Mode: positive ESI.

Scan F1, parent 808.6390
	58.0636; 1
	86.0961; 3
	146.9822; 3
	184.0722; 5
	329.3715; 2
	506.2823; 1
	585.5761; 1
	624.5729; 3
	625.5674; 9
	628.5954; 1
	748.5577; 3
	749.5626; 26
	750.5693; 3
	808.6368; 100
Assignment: Losses from the precursor: C3H9N to 749.5626. Fragments with one fitting formula: 86.0961 C5H12N+. No formula scored well. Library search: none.

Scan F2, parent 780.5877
	44.0506; 12 C2H6N+
	57.0688; 12 C4H9+
	83.0806; 7
	85.1028; 7
	116.1433; 8 C7H18N+
	117.0670; 5
	118.1196; 16
	135.1166; 16 C10H15+
	137.1329; 9 C10H17+
	233.1812; 11
	330.2704; 6
	335.3284; 7 C23H43O+
	337.2731; 12 C21H37O3+
	386.2614; 7
	388.2948; 42 C21H43NO3P+
	389.3025; 15 C25H41O3+
	392.2894; 11 C20H43NO4P+
	421.3140; 10
	422.3222; 5
	512.3141; 4 C27H47NO6P+
	524.3028; 7
	639.5637; 100
	640.5667; 28
	642.2688; 4
	721.4594; 15
	762.5712; 6
	780.5911; 22 C45H83NO7P+ precursor
Assignment: Ion C45H83NO7P+, likely [M+H]+ of C45H82NO7P; structure open. Class: Glycerophospholipids.

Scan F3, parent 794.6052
	57.0707; 4 C4H9+
	71.0861; 4 C5H11+
	86.0975; 3
	127.1464; 4
	146.9781; 2
	184.0710; 34
	291.3060; 2 C21H39+
	589.5576; 3
	611.5291; 2
	735.5298; 30 C41H77NaO7P+ (loss of C3H9N)
	736.5277; 4 C40H76NNaO7P+ (loss of C4H10)
	794.6017; 100 C44H86NNaO7P+ precursor
Assignment: Ion formula C44H86NNaO7P+; adduct and structure open. Class: Glycerophospholipids. This scan alone may not settle the call.

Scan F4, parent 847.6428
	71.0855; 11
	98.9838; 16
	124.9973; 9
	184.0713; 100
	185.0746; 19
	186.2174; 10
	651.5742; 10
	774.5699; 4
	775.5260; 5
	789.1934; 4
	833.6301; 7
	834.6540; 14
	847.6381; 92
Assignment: Ion formula probably C50H89NO7P+. The selected precursor is its M+1 isotope peak.

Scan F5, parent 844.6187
	57.0697; 5 C4H9+
	71.0854; 3 C5H11+
	83.0849; 2 C6H11+
	86.0965; 16 C5H12N+
	111.1136; 2
	146.9807; 6 C2H5NaO4P+
	191.1754; 4
	231.1649; 7
	507.3589; 7
	627.3653; 2
	639.5661; 8
	661.5540; 3
	785.5457; 34 C45H79NaO7P+ (loss of C3H9N)
	786.5400; 6 C44H78NNaO7P+ (loss of C4H10)
	824.6529; 1
	844.6156; 100 C48H88NNaO7P+ precursor
Assignment: Likely the lipid PC O-40:5 (C48H88NO7P, [M+Na]+).

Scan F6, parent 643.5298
	85.0613; 6
	93.0700; 5 C7H9+
	97.1028; 5
	109.1004; 8 C8H13+
	119.0851; 4 C9H11+
	121.0980; 13
	122.1054; 8
	131.0809; 5
	137.1305; 14
	151.1472; 8 C11H19+
	177.1621; 5 C13H21+
	191.1413; 15 C13H19O+
	191.1806; 9
	203.1779; 21 C15H23+
	243.1735; 4 C17H23O+
	245.2227; 7
	247.2436; 12
	259.2001; 6
	262.2523; 10
	266.2563; 9
	267.2132; 11
	269.2227; 14
	273.2266; 11
	287.2358; 52 C20H31O+
	288.2386; 5
	339.2867; 38 C21H39O3+
	361.2705; 13 C23H37O3+
	363.2779; 7
	375.2770; 6
	378.3282; 9 C28H42+•
	487.3750; 9 C31H51O4+
	517.4201; 9 C33H57O4+
	559.4297; 4
	625.5123; 25
	626.5129; 10
	643.5256; 100 C41H71O5+ precursor
Assignment: Ion C41H71O5+, likely [M+H]+ of C41H70O5; structure open. Class: Glycerolipids.

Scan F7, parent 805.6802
	184.0728; 100 C5H15NO4P+
	664.5685; 7
	665.5793; 5 C38H82O6P+
	805.6780; 36 C45H94N2O7P+ precursor
Assignment: Likely the lipid SM 40:0;O3 (C45H93N2O7P, [M+H]+).

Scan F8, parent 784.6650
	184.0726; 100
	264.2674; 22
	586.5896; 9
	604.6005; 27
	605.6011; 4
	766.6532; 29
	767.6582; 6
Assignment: Losses from the precursor: H2O to 766.6532, C6H12O6 to 604.6005. No formula scored well. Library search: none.

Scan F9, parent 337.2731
	41.0400; 5
	55.0187; 18 C3H3O+
	55.0548; 38 C4H7+
	57.0335; 63 C3H5O+
	57.0706; 30 C4H9+
	67.0550; 56 C5H7+
	69.0705; 100 C5H9+
	71.0868; 8
	79.0543; 18 C6H7+
	81.0699; 97 C6H9+
	83.0855; 42 C6H11+
	91.0535; 6 C7H7+
	93.0708; 22 C7H9+
	95.0862; 98 C7H11+
	97.0663; 10
	97.1019; 33 C7H13+
	99.0810; 9 C6H11O+
	105.0679; 8
	107.0862; 11 C8H11+
	109.1013; 49 C8H13+
	111.1178; 8 C8H15+
	119.0838; 15
	121.1021; 20 C9H13+
	133.1009; 14 C10H13+
	135.1166; 10 C10H15+
	137.1296; 8
	147.1176; 10 C11H15+
	149.1326; 6 C11H17+
	161.1323; 13 C12H17+
	163.1480; 14 C12H19+
	167.1346; 6
	189.1618; 13
	207.1756; 5
	245.2238; 5
	263.2336; 5
	337.2741; 71 C21H37O3+ precursor
Assignment: Tentatively the lipid MG 18:2 (C21H38O4, [M+H-H2O]+).

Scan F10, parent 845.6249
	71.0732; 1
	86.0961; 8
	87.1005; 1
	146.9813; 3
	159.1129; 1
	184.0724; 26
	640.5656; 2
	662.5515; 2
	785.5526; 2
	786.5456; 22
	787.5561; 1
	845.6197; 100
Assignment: Losses from the precursor: C3H9N to 786.5456. Fragments with one fitting formula: 86.0961 C5H12N+. No formula scored well. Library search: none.

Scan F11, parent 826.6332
	184.0726; 100 C5H15NO4P+
	826.6328; 78 C47H89NO8P+ precursor
Assignment: Ion formula probably C47H89NO8P+.

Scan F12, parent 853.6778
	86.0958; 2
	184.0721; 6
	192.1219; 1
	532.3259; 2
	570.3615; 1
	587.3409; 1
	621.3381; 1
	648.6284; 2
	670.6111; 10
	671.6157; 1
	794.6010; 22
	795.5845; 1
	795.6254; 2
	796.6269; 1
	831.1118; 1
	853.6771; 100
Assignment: Losses from the precursor: C3H9N to 794.6010. Fragments with one fitting formula: 86.0958 C5H12N+. No formula scored well. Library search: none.

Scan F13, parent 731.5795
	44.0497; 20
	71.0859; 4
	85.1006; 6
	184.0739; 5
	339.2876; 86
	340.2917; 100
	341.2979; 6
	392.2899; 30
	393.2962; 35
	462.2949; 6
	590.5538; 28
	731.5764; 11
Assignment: Fragments with one fitting formula: 85.1006 C6H13+, 44.0497 C2H6N+. No formula scored well. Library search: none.

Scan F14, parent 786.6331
	184.0723; 100 C5H15NO4P+
Assignment: Ion formula probably C45H89NO7P+.

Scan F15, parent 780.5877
	44.0501; 9 C2H6N+
	389.3045; 100 C25H41O3+
	390.3059; 11
	392.2912; 50
	512.3121; 5 C27H47NO6P+
	639.5688; 18 C43H75O3+
	780.5859; 17 C45H83NO7P+ precursor
Assignment: Tentatively the lipid PE O-40:5 (C45H82NO7P, [M+H]+).

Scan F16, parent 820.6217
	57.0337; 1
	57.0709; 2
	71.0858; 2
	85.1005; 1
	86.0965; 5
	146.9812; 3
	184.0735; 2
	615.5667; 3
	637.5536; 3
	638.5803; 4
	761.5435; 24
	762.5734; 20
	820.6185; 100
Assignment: Losses from the precursor: C3H9N to 761.5435. Fragments with one fitting formula: 86.0965 C5H12N+, 85.1005 C6H13+, 71.0858 C5H11+, 57.0709 C4H9+. No formula scored well. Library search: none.

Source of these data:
Sample origin: Homo sapiens
MS platform: 6545 Q-TOF LC/MS
Title: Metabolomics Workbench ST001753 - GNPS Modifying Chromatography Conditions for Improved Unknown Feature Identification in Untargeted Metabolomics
Keywords: GNPS
